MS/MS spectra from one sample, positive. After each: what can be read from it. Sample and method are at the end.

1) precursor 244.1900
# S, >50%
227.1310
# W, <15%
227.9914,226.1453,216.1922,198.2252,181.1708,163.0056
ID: Ion formula C13H26NO3+; adduct and structure open. A better scan would help confirm this. Much of the strong signal is not assigned to this ion. It comes off at 10.3 min.

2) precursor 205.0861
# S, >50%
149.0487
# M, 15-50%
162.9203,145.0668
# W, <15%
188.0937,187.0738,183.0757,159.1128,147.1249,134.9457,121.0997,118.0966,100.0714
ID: Tentative composition C12H13O3+. A better scan would help confirm this. Much of the strong signal is not assigned to this ion. It comes off at 10.8 min.

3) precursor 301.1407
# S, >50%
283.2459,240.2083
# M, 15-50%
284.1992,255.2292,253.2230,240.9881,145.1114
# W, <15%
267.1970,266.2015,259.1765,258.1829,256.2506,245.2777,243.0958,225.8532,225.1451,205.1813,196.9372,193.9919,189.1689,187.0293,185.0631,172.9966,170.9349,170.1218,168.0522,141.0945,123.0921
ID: Tentative composition C16H22NaO4+. Much of the strong signal is not assigned to this ion. It comes off at 10.8 min.

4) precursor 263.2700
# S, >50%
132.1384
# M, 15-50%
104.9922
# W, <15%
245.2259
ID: Tentative composition C14H35N2O2+. A better scan would help confirm this. It comes off at 10.5 min.
Annotated peaks: 132.1384 = C7H18NO+

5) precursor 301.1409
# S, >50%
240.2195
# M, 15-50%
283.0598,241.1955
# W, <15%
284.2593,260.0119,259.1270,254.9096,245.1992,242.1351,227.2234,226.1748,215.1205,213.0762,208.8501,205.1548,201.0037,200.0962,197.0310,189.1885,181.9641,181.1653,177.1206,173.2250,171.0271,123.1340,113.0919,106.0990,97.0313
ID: Tentative composition C16H22NaO4+. A better scan would help confirm this. Much of the strong signal is not assigned to this ion. It comes off at 11.0 min.

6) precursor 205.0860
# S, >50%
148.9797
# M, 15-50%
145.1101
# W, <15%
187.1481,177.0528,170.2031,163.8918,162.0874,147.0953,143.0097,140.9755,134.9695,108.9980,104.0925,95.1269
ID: Tentative composition C12H13O3+. A better scan would help confirm this. Much of the strong signal is not assigned to this ion. It comes off at 10.4 min.

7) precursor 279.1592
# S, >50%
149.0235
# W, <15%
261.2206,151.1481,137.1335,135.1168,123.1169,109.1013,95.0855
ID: [M+H]+ of C16H22O4; a weak lead is Dibutyl phthalate, CCCCOC(=O)c1ccccc1C(=O)OCCCC or something close to it. It comes off at 10.9 min.
Ranked candidates for C16H22O4 [M+H]+: Dibutyl phthalate, CCCCOC(=O)c1ccccc1C(=O)OCCCC 51%; Diisobutyl phthalate, CC(C)COC(=O)c1ccccc1C(=O)OCC(C)C 7%; MEHP, CCCCC(CC)COC(=O)c1ccccc1C(=O)O 5%; not listed 37%
Annotated peaks: 95.0855 = C7H11+; 149.0235 = C8H5O3+

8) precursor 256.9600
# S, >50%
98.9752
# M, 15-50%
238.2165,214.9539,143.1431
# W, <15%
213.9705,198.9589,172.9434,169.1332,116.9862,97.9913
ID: Reads as inorganic or metal-containing ion. It comes off at 10.7 min.

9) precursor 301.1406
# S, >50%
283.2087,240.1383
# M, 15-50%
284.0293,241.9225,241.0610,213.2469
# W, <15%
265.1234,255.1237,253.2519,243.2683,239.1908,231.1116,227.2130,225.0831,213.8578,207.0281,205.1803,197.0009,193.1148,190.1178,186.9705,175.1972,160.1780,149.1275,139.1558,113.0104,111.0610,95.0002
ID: Ion formula C16H22NaO4+; adduct and structure open. This ion alone may not settle the call. Much of the strong signal is not assigned to this ion. It comes off at 10.5 min.

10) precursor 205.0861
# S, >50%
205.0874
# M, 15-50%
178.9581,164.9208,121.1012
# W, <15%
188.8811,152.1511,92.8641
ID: Tentative composition C12H13O3+. A better scan would help confirm this. It comes off at 10.8 min.

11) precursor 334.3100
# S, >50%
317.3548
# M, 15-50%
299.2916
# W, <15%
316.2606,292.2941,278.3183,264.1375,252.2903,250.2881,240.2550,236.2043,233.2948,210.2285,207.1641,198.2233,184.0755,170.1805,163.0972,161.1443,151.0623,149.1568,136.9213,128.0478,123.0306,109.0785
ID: Ion formula C22H40NO+; adduct and structure open. A better scan would help confirm this. Much of the strong signal is not assigned to this ion. It comes off at 10.9 min.

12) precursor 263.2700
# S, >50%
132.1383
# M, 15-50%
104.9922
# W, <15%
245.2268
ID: Tentative composition C14H35N2O2+. A better scan would help confirm this. It comes off at 10.3 min.
Annotated peaks: 132.1383 = C7H18NO+

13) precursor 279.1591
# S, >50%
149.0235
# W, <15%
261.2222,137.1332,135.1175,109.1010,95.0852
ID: [M+H]+ of C16H22O4; a weak lead is Dibutyl phthalate, CCCCOC(=O)c1ccccc1C(=O)OCCCC or something close to it. Likely class: Benzene and substituted derivatives. It comes off at 10.7 min.
Ranked candidates for C16H22O4 [M+H]+: Dibutyl phthalate, CCCCOC(=O)c1ccccc1C(=O)OCCCC 51%; Diisobutyl phthalate, CC(C)COC(=O)c1ccccc1C(=O)OCC(C)C 7%; MEHP, CCCCC(CC)COC(=O)c1ccccc1C(=O)O 5%; not listed 37%
Annotated peaks: 95.0852 = C7H11+; 109.1010 = C8H13+; 149.0235 = C8H5O3+

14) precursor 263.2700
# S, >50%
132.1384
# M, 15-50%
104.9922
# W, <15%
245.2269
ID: Tentative composition C14H35N2O2+. A better scan would help confirm this. It comes off at 10.8 min.
Annotated peaks: 132.1384 = C7H18NO+

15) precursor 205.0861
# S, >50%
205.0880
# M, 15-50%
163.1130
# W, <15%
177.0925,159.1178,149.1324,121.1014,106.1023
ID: Tentative composition C12H13O3+. A better scan would help confirm this. It comes off at 11.0 min.

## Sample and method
Species: Homo sapiens
Mass spectrometer: LTQ Velos ETD
Clinical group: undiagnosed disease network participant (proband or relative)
Method: LC-MS/MS lipidomics, positive mode
Material: blood plasma
Data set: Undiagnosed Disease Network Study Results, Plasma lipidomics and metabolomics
